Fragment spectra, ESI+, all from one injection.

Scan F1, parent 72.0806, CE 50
m/z 44.049 : 10, 53.039 : 13, 55.054 : 867 <C4H7+>, 57.057 : 110, 72.081 : 1000 <C4H10N+ precursor>.
Annotation: The ion is C4H10N+. Possibly formed in the source. Elutes at 16.9 min.

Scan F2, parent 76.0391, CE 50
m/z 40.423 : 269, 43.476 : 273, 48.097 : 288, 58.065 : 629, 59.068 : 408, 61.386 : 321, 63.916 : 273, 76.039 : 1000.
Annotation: Ion formula probably C2H6NO2+. Some main peaks are unassigned, so the spectrum may be mixed. Elutes at 16.9 min.

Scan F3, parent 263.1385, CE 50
m/z 70.065 : 1000 <C4H8N+>, 104.053 : 29, 158.445 : 32, 228.396 : 62, 228.427 : 171.
Annotation: C14H19N2O3+; most likely C14H18N2O3 as [M+H]+. No structure assigned. A better scan would help confirm this. Elutes at 16.9 min.

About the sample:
Species: Escherichia coli
MS platform: Thermo Orbitrap Exploris 240
Material: culture supernatant
Treatment: untreated growth control
Strain: clinical isolate
Time: 2 h
Sample: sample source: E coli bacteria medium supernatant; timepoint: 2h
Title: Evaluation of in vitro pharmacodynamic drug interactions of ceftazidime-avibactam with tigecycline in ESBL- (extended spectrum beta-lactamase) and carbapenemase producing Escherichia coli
